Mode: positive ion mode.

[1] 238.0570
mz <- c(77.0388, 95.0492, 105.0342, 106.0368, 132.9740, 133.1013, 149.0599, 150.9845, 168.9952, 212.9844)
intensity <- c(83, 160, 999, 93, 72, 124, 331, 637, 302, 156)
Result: Small ions: 77.0388 C6H5+. tR 224 s.

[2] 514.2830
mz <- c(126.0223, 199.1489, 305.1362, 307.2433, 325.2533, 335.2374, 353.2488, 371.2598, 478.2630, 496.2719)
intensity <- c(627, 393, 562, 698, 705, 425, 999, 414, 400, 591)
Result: [M+H]+ of C26H43NO7S; a weak lead is CC(CCC(=O)NCCS(=O)(=O)O)C1CCC2C3C(O)CC4CC(O)CCC4(C)C3CC(=O)C12C or something close to it. Class: Steroids and steroid derivatives. tR 227 s.
Annotated peaks: m/z 126.0223 C2H8NO3S+; m/z 199.1489 C15H19+; m/z 307.2433 C23H31+; m/z 325.2533 C23H33O+ loss of C3H11NO6S; m/z 335.2374 C24H31O+ loss of C2H13NO6S; m/z 353.2488 C24H33O2+ loss of C2H11NO5S; m/z 371.2598 C24H35O3+ loss of C2H9NO4S; m/z 478.2630 C26H40NO5S+ loss of 2 H2O; m/z 496.2719 C26H42NO6S+ loss of H2O
Possible structures for C26H43NO7S [M+H]+ (probability): 0.42 CC(CCC(=O)NCCS(=O)(=O)O)C1CCC2C3C(O)CC4CC(O)CCC4(C)C3CC(=O)C12C; 0.58 something else

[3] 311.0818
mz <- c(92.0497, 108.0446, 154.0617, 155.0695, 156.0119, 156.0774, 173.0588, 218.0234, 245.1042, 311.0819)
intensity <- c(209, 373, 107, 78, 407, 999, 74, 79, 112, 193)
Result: Likely Sulfadimethoxine, COc1cc(NS(=O)(=O)c2ccc(N)cc2)nc(OC)n1 (C12H14N4O4S, [M+H]+). Class: Benzene and substituted derivatives. tR 232 s.
Annotated peaks: m/z 92.0497 C6H6N+ from *c1ccc(N)cc1; m/z 108.0446 C6H6NO+; m/z 154.0617 C6H8N3O2+ from *Nc1cc(OC)nc(OC)n1; m/z 156.0119 C6H6NO2S+ from *S(=O)(=O)c1ccc(N)cc1; m/z 156.0774 C6H10N3O2+ from *Nc1cc(OC)nc(OC)n1; m/z 218.0234 C6H8N3O4S+ from *S(=O)(=O)Nc1cc(OC)nc(OC)n1; m/z 245.1042 C12H13N4O2+ loss of H2O2S; m/z 311.0819 C12H15N4O4S+ precursor
Possible structures for C12H14N4O4S [M+H]+ (probability): 0.79 Sulfadimethoxine, COc1cc(NS(=O)(=O)c2ccc(N)cc2)nc(OC)n1; 0.09 sulphamoprine, COc1cc(OC)nc(NS(=O)(=O)c2ccc(N)cc2)n1; 0.05 Sulfadoxine, COc1ncnc(NS(=O)(=O)c2ccc(N)cc2)c1OC; 0.07 something else

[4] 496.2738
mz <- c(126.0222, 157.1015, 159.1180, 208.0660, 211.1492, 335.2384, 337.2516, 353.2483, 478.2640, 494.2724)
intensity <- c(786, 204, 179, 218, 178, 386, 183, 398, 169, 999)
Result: The ion is C26H42NO6S+. Class: Steroids and steroid derivatives. tR 232 s.
Annotated peaks: m/z 126.0222 C2H8NO3S+; m/z 157.1015 C12H13+; m/z 159.1180 C12H15+; m/z 211.1492 C16H19+; m/z 335.2384 C24H31O+ loss of C2H11NO5S; m/z 337.2516 C24H33O+ loss of C2H9NO5S; m/z 353.2483 C24H33O2+ loss of C2H9NO4S; m/z 478.2640 C26H40NO5S+ loss of H2O

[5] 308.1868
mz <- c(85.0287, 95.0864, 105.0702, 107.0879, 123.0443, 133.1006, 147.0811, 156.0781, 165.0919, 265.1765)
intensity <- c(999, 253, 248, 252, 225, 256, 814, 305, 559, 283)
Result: Tentative composition C17H26NO4+. tR 242 s.
Annotated peaks: m/z 85.0287 C4H5O2+; m/z 95.0864 C7H11+; m/z 105.0702 C8H9+; m/z 123.0443 C7H7O2+ loss of C10H19NO2; m/z 133.1006 C10H13+ loss of C7H13NO4; m/z 147.0811 C10H11O+ loss of C7H15NO3; m/z 165.0919 C10H13O2+ loss of C7H13NO2

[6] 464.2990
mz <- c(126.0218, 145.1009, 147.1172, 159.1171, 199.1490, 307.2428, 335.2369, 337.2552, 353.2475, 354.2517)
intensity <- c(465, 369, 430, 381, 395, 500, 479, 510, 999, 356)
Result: Tentative composition C26H42NO6+. This scan alone may not settle the call. tR 243 s.
Annotated peaks: m/z 145.1009 C11H13+; m/z 147.1172 C11H15+; m/z 159.1171 C12H15+; m/z 199.1490 C15H19+; m/z 307.2428 C23H31+ loss of C3H11NO6; m/z 335.2369 C24H31O+ loss of C2H11NO5; m/z 337.2552 C24H33O+ loss of C2H9NO5; m/z 353.2475 C24H33O2+ loss of C2H9NO4
Possible structures for C26H41NO6 [M+H]+ (probability): 0.14 CC(CCC(=O)N=CC(=O)O)C1CCC2C3C(O)C(O)C4CC(O)CCC4(C)C3CCC12C; 0.86 something else

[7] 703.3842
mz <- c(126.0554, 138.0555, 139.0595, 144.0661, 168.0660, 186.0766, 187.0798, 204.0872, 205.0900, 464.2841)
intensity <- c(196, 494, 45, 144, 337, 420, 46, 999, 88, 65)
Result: [M+H]+ of C34H58N2O11S; a weak lead is CC(=O)NC1C(OC2CCC3(C)C(C2)CC(O)C2C3CCC3(C)C(C(C)CCC(=O)NCCS(=O)(=O)O)CCC23)OC(CO)C(O)C1O or something close to it. Class: Steroids and steroid derivatives. tR 243 s.
Annotated peaks: m/z 126.0554 C6H8NO2+; m/z 138.0555 C7H8NO2+; m/z 144.0661 C6H10NO3+; m/z 168.0660 C8H10NO3+; m/z 186.0766 C8H12NO4+; m/z 204.0872 C8H14NO5+
Possible structures for C34H58N2O11S [M+H]+ (probability): 0.36 CC(=O)NC1C(OC2CCC3(C)C(C2)CC(O)C2C3CCC3(C)C(C(C)CCC(=O)NCCS(=O)(=O)O)CCC23)OC(CO)C(O)C1O; 0.10 CC(=O)NC1C(OC2CCC3(C)C(CCC4C3CC(O)C3(C)C(C(C)CCC(=O)NCCS(=O)(=O)O)CCC43)C2)OC(CO)C(O)C1O; 0.05 CC(=O)NC1C(OC2CC3CC(O)CCC3(C)C3CCC4(C)C(C(C)CCC(=O)NCCS(=O)(=O)O)CCC4C23)OC(CO)C(O)C1O (in silico); 0.49 something else

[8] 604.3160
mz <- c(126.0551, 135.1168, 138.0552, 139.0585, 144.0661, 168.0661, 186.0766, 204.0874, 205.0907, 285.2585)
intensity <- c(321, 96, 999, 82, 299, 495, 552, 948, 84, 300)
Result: Small ions: 144.0661 C6H10NO3+, 135.1168 C10H15+. Candidate ion formulas, none certain: C29H50NO10S+, score 0.27. tR 246 s.

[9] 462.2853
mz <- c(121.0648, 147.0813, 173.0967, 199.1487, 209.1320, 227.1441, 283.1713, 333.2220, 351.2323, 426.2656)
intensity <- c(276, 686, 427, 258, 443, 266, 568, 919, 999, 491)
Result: Likely formula C26H39NO6 ([M+H]+, ion C26H40NO6+). Class: Steroids and steroid derivatives. tR 247 s.
Annotated peaks: m/z 121.0648 C8H9O+; m/z 147.0813 C10H11O+; m/z 173.0967 C12H13O+; m/z 199.1487 C15H19+; m/z 209.1320 C16H17+; m/z 227.1441 C16H19O+; m/z 283.1713 C19H23O2+ loss of C7H17NO4; m/z 333.2220 C24H29O+ loss of C2H11NO5; m/z 351.2323 C24H31O2+ loss of C2H9NO4; m/z 426.2656 C26H36NO4+ loss of 2 H2O
Possible structures for C26H39NO6 [M+H]+ (probability): 0.14 CC(CCC(=O)NCC(=O)O)C1CCC2C3C(O)CC4=CC(=O)CCC4(C)C3CC(O)C12C (in silico); 0.86 something else

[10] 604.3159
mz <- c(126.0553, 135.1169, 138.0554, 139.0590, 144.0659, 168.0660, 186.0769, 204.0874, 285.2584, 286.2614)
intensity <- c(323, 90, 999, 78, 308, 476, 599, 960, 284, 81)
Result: Small ions: 144.0659 C6H10NO3+, 135.1169 C10H15+. Candidate ion formulas, none certain: C29H50NO10S+, score 0.26. tR 248 s.

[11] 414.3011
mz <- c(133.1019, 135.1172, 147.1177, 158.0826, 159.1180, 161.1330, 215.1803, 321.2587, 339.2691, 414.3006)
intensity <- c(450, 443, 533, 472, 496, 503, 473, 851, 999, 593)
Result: Tentatively Glycoursodeoxycholic acid, CC(CCC(=O)NCC(=O)O)C1CCC2C3C(O)CC4CC(O)CCC4(C)C3CCC12C (C26H43NO5, [M+H-2H2O]+). Class: Steroids and steroid derivatives. tR 253 s.
Annotated peaks: m/z 133.1019 C10H13+; m/z 135.1172 C10H15+; m/z 147.1177 C11H15+; m/z 158.0826 C7H12NO3+; m/z 159.1180 C12H15+; m/z 161.1330 C12H17+; m/z 215.1803 C16H23+ loss of C10H17NO3; m/z 321.2587 C24H33+ loss of C2H7NO3; m/z 339.2691 C24H35O+ loss of C2H5NO2; m/z 414.3006 C26H40NO3+ precursor
Possible structures for C26H43NO5 [M+H-2H2O]+ (probability): 0.67 Glycoursodeoxycholic acid, CC(CCC(=O)NCC(=O)O)C1CCC2C3C(O)CC4CC(O)CCC4(C)C3CCC12C; 0.03 glycodeoxycholic acid, CC(CCC(=O)NCC(=O)O)C1CCC2C3CCC4CC(O)CCC4(C)C3CC(O)C12C; 0.03 Glycohyodeoxycholic acid, CC(CCC(=O)NCC(=O)O)C1CCC2C3CC(O)C4CC(O)CCC4(C)C3CCC12C; 0.27 something else

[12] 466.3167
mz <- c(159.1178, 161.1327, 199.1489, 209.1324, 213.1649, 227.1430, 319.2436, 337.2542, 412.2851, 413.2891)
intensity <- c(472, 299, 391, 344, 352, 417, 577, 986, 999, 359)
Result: Likely formula C26H43NO6 ([M+H]+, ion C26H44NO6+). Class: Steroids and steroid derivatives. tR 256 s.
Annotated peaks: m/z 159.1178 C12H15+; m/z 161.1327 C12H17+; m/z 199.1489 C15H19+; m/z 209.1324 C16H17+; m/z 213.1649 C16H21+; m/z 227.1430 C16H19O+; m/z 319.2436 C24H31+ loss of C2H13NO6; m/z 337.2542 C24H33O+ loss of C2H11NO5; m/z 412.2851 C26H38NO3+ loss of 3 H2O
Possible structures for C26H43NO6 [M+H]+ (probability): 0.09 CC(CCC(=O)NCC(=O)O)C1CCC2C3(O)CCC4CC(O)CCC4(C)C3CC(O)C12C; 0.09 glycohyocholic acid, CC(CCC(=O)NCC(=O)O)C1CCC2C3C(O)C(O)C4CC(O)CCC4(C)C3CCC12C; 0.82 something else

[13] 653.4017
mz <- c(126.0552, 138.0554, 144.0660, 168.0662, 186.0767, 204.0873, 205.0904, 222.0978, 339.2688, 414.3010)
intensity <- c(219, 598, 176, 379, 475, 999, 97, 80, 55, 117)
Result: [M+H]+ of C34H56N2O10; a weak lead is CC(=O)NC1C(OC2CCC3(C)C(C2)CC(O)C2C3CCC3(C)C(C(C)CCC(=O)NCC(=O)O)CCC23)OC(CO)C(O)C1O or something close to it. Class: Steroids and steroid derivatives. tR 258 s.
Annotated peaks: m/z 126.0552 C6H8NO2+; m/z 138.0554 C7H8NO2+; m/z 144.0660 C6H10NO3+; m/z 168.0662 C8H10NO3+; m/z 186.0767 C8H12NO4+; m/z 204.0873 C8H14NO5+; m/z 222.0978 C8H16NO6+; m/z 339.2688 C24H35O+; m/z 414.3010 C26H40NO3+
Possible structures for C34H56N2O10 [M+H]+ (probability): 0.30 CC(=O)NC1C(OC2CC3CC(O)CCC3(C)C3CCC4(C)C(C(C)CCC(=O)NCC(=O)O)CCC4C23)OC(CO)C(O)C1O; 0.20 CC(=O)NC1C(OC2CCC3(C)C(C2)CC(O)C2C3CCC3(C)C(C(C)CCC(=O)NCC(=O)O)CCC23)OC(CO)C(O)C1O; 0.50 something else

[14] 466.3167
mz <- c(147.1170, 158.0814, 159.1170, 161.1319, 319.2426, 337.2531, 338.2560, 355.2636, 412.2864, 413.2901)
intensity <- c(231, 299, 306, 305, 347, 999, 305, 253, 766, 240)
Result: Likely glycocholic acid, CC(CCC(=O)NCC(=O)O)C1CCC2C3C(O)CC4CC(O)CCC4(C)C3CC(O)C12C (C26H43NO6, [M+H]+). Class: Steroids and steroid derivatives. tR 259 s.
Annotated peaks: m/z 147.1170 C11H15+; m/z 158.0814 C7H12NO3+ from *C(C)CCC(=O)NCC(=O)O; m/z 159.1170 C12H15+; m/z 161.1319 C12H17+; m/z 319.2426 C24H31+ loss of C2H13NO6; m/z 337.2531 C24H33O+ loss of C2H11NO5; m/z 355.2636 C24H35O2+ loss of C2H9NO4; m/z 412.2864 C26H38NO3+ loss of 3 H2O
Possible structures for C26H43NO6 [M+H]+ (probability): 0.86 glycocholic acid, CC(CCC(=O)NCC(=O)O)C1CCC2C3C(O)CC4CC(O)CCC4(C)C3CC(O)C12C; 0.14 something else

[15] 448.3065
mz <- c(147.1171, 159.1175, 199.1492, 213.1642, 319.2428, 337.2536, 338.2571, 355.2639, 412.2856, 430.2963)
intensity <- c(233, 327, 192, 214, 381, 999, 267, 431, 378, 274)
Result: Tentatively glycocholic acid, CC(CCC(=O)NCC(=O)O)C1CCC2C3C(O)CC4CC(O)CCC4(C)C3CC(O)C12C (C26H43NO6, [M+H-H2O]+). Class: Steroids and steroid derivatives. tR 259 s.
Annotated peaks: m/z 147.1171 C11H15+; m/z 159.1175 C12H15+; m/z 199.1492 C15H19+; m/z 213.1642 C16H21+; m/z 319.2428 C24H31+ loss of C2H11NO5; m/z 337.2536 C24H33O+ loss of C2H9NO4; m/z 355.2639 C24H35O2+ loss of C2H7NO3; m/z 412.2856 C26H38NO3+ loss of 2 H2O; m/z 430.2963 C26H40NO4+ loss of H2O
Possible structures for C26H43NO6 [M+H-H2O]+ (probability): 0.57 glycocholic acid, CC(CCC(=O)NCC(=O)O)C1CCC2C3C(O)CC4CC(O)CCC4(C)C3CC(O)C12C; 0.05 CC(CCC(=O)NCC(=O)O)C1CCC2C3(O)CCC4CC(O)CCC4(C)C3CC(O)C12C; 0.38 something else

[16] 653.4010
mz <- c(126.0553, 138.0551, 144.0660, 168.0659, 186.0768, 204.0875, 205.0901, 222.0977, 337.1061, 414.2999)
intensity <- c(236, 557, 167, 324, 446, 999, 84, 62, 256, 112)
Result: [M+H]+ of C34H56N2O10; a weak lead is CC(=O)NC1C(OC2CCC3(C)C(C2)CC(O)C2C3CCC3(C)C(C(C)CCC(=O)NCC(=O)O)CCC23)OC(CO)C(O)C1O or something close to it. Class: Steroids and steroid derivatives. tR 260 s.
Annotated peaks: m/z 126.0553 C6H8NO2+; m/z 138.0551 C7H8NO2+; m/z 144.0660 C6H10NO3+; m/z 168.0659 C8H10NO3+; m/z 186.0768 C8H12NO4+; m/z 204.0875 C8H14NO5+; m/z 222.0977 C8H16NO6+; m/z 414.2999 C26H40NO3+
Possible structures for C34H56N2O10 [M+H]+ (probability): 0.30 CC(=O)NC1C(OC2CC3CC(O)CCC3(C)C3CCC4(C)C(C(C)CCC(=O)NCC(=O)O)CCC4C23)OC(CO)C(O)C1O; 0.20 CC(=O)NC1C(OC2CCC3(C)C(C2)CC(O)C2C3CCC3(C)C(C(C)CCC(=O)NCC(=O)O)CCC23)OC(CO)C(O)C1O; 0.50 something else

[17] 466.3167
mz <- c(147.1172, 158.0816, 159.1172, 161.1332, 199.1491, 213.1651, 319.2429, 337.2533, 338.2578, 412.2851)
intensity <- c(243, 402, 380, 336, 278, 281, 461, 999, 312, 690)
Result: Likely glycocholic acid, CC(CCC(=O)NCC(=O)O)C1CCC2C3C(O)CC4CC(O)CCC4(C)C3CC(O)C12C or a close isomer (C26H43NO6, [M+H]+). Class: Steroids and steroid derivatives. tR 260 s.
Annotated peaks: m/z 147.1172 C11H15+; m/z 158.0816 C7H12NO3+; m/z 159.1172 C12H15+; m/z 161.1332 C12H17+; m/z 199.1491 C15H19+; m/z 213.1651 C16H21+; m/z 319.2429 C24H31+ loss of C2H13NO6; m/z 337.2533 C24H33O+ loss of C2H11NO5; m/z 412.2851 C26H38NO3+ loss of 3 H2O

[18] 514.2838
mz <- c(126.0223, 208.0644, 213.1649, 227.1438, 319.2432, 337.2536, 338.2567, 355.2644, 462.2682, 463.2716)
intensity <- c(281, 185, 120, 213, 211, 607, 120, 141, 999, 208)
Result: The ion is C26H44NO7S+. Class: Steroids and steroid derivatives. tR 262 s.
Annotated peaks: m/z 126.0223 C2H8NO3S+; m/z 208.0644 C7H14NO4S+; m/z 213.1649 C16H21+; m/z 227.1438 C16H19O+; m/z 319.2432 C24H31+ loss of C2H13NO7S; m/z 337.2536 C24H33O+ loss of C2H11NO6S; m/z 355.2644 C24H35O2+ loss of C2H9NO5S

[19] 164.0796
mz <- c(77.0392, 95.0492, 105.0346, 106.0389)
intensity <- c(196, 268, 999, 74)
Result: The ion is C10H11O2+. What was isolated is the M+1 isotope of that ion. tR 266 s.

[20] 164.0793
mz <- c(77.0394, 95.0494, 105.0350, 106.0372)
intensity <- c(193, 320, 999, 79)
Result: The ion is C10H11O2+. What was isolated is the M+1 isotope of that ion. tR 268 s.

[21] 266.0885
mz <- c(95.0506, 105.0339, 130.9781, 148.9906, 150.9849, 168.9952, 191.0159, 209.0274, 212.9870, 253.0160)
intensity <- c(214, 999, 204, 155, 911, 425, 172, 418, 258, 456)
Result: No confident match or formula. tR 273 s.

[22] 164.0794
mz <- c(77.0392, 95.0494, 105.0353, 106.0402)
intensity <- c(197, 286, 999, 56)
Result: Tentative composition C10H11O2+. What was isolated is the M+1 isotope of that ion. tR 274 s.

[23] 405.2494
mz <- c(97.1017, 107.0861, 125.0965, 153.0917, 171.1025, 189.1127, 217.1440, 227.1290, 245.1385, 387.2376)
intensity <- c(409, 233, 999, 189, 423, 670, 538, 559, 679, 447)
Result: Tentative composition C20H37O8+. tR 282 s.
Annotated peaks: m/z 97.1017 C7H13+; m/z 107.0861 C8H11+; m/z 125.0965 C8H13O+; m/z 153.0917 C9H13O2+; m/z 171.1025 C9H15O3+; m/z 189.1127 C9H17O4+; m/z 217.1440 C11H21O4+ loss of C9H16O4; m/z 227.1290 C12H19O4+ loss of C8H18O4; m/z 245.1385 C12H21O5+ loss of C8H16O3; m/z 387.2376 C20H35O7+ loss of H2O

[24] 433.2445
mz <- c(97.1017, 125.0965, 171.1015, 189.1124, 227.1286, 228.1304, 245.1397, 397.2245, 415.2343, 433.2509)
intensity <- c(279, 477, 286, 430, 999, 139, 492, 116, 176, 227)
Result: Probably not a sample metabolite as such: magnesium adduct ion, MgC18H39N3O5S+. tR 296 s.

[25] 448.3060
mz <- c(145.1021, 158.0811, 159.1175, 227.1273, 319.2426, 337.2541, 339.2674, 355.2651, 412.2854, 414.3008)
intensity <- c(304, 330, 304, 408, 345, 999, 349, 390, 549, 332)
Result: [M+H-H2O]+ of C26H43NO6; a weak lead is glycocholic acid, CC(CCC(=O)NCC(=O)O)C1CCC2C3C(O)CC4CC(O)CCC4(C)C3CC(O)C12C or something close to it. Class: Steroids and steroid derivatives. tR 296 s.
Annotated peaks: m/z 145.1021 C11H13+; m/z 158.0811 C7H12NO3+; m/z 159.1175 C12H15+; m/z 227.1273 C12H19O4+; m/z 319.2426 C24H31+ loss of C2H11NO5; m/z 337.2541 C24H33O+ loss of C2H9NO4; m/z 339.2674 C24H35O+ loss of C2H7NO4; m/z 355.2651 C24H35O2+ loss of C2H7NO3; m/z 412.2854 C26H38NO3+ loss of 2 H2O

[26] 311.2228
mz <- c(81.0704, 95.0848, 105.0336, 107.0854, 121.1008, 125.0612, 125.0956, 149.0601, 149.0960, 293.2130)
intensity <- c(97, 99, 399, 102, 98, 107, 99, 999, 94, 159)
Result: The ion is C18H31O4+. This scan alone may not settle the call. tR 297 s.
Annotated peaks: m/z 81.0704 C6H9+; m/z 95.0848 C7H11+; m/z 105.0336 C7H5O+; m/z 107.0854 C8H11+; m/z 121.1008 C9H13+ loss of C9H18O4; m/z 125.0956 C8H13O+ loss of C10H18O3; m/z 149.0601 C9H9O2+ loss of C9H22O2; m/z 149.0960 C10H13O+ loss of C8H18O3; m/z 293.2130 C18H29O3+ loss of H2O

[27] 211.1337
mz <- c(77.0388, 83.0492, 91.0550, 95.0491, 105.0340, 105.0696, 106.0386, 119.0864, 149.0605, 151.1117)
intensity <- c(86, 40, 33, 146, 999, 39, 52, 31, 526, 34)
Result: Likely formula C12H18O3 ([M+H]+, ion C12H19O3+). tR 300 s.
Annotated peaks: m/z 77.0388 C6H5+ loss of C6H14O3; m/z 95.0491 C6H7O+ loss of C6H12O2; m/z 105.0340 C7H5O+ loss of C5H14O2; m/z 149.0605 C9H9O2+ loss of C3H10O

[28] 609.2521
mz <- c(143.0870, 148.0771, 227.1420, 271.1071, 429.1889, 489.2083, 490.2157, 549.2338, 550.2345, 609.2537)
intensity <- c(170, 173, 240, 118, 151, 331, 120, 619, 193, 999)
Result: Likely formula C28H42O13 ([M+Na]+, ion C28H42NaO13+). This scan alone may not settle the call. tR 319 s.
Annotated peaks: m/z 227.1420 C14H20NaO+; m/z 429.1889 C22H30NaO7+ loss of C6H12O6; m/z 489.2083 C24H34NaO9+ loss of C4H8O4; m/z 490.2157 C24H35NaO9+•; m/z 609.2537 C28H42NaO13+ precursor

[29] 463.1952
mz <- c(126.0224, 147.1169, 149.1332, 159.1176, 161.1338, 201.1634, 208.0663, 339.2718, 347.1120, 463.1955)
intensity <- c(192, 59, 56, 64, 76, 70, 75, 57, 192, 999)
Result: Tentative composition C22H32NaO9+. This scan alone may not settle the call. tR 323 s.
Annotated peaks: m/z 147.1169 C11H15+; m/z 149.1332 C11H17+; m/z 159.1176 C12H15+; m/z 161.1338 C12H17+; m/z 201.1634 C15H21+; m/z 347.1120 C16H20NaO7+ loss of C6H12O2; m/z 463.1955 C22H32NaO9+ precursor

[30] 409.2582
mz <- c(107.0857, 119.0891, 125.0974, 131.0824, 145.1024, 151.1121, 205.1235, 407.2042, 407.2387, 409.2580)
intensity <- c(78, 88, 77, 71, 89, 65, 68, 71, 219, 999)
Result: Tentative composition C23H37O6+. tR 324 s.
Annotated peaks: m/z 107.0857 C8H11+; m/z 125.0974 C8H13O+; m/z 145.1024 C11H13+; m/z 151.1121 C10H15O+; m/z 205.1235 C13H17O2+; m/z 409.2580 C23H37O6+ precursor

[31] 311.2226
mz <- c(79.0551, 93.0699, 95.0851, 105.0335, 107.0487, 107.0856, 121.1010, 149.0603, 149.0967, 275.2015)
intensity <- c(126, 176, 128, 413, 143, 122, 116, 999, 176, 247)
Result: The ion is C18H31O4+. This scan alone may not settle the call. tR 328 s.
Annotated peaks: m/z 79.0551 C6H7+; m/z 93.0699 C7H9+; m/z 95.0851 C7H11+; m/z 105.0335 C7H5O+; m/z 107.0487 C7H7O+; m/z 107.0856 C8H11+; m/z 121.1010 C9H13+ loss of C9H18O4; m/z 149.0603 C9H9O2+ loss of C9H22O2; m/z 149.0967 C10H13O+ loss of C8H18O3; m/z 275.2015 C18H27O2+ loss of 2 H2O

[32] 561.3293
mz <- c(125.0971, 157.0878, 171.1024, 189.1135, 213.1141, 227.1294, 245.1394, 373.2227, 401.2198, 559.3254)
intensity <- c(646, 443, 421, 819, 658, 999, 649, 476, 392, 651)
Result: Tentative composition C28H49O11+. tR 333 s.
Annotated peaks: m/z 125.0971 C8H13O+; m/z 171.1024 C9H15O3+; m/z 189.1135 C9H17O4+; m/z 227.1294 C12H19O4+; m/z 245.1394 C12H21O5+; m/z 373.2227 C19H33O7+ loss of C9H16O4; m/z 401.2198 C20H33O8+ loss of C8H16O3

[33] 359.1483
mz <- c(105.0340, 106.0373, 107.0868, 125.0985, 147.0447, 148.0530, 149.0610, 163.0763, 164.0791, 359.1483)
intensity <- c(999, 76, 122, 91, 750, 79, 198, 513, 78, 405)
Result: Small ions: 107.0868 C8H11+. tR 335 s.

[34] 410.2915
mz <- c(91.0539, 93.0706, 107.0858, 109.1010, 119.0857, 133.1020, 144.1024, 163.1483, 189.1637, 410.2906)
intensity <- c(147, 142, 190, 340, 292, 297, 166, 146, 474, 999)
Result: Likely formula C23H39NO5 ([M+H]+, ion C23H40NO5+). tR 336 s.
Annotated peaks: m/z 91.0539 C7H7+; m/z 93.0706 C7H9+; m/z 107.0858 C8H11+; m/z 109.1010 C8H13+; m/z 119.0857 C9H11+; m/z 133.1020 C10H13+; m/z 144.1024 C7H14NO2+; m/z 163.1483 C12H19+; m/z 189.1637 C14H21+; m/z 410.2906 C23H40NO5+ precursor

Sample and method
Organism: Homo sapiens
Acquired on: maXis
Preparation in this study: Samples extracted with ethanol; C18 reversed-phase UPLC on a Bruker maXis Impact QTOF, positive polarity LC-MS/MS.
Method: C18 RP-UPLC maXis Impact positive mode
Clinical group: healthy late preterm infant
Material: feces
Accession: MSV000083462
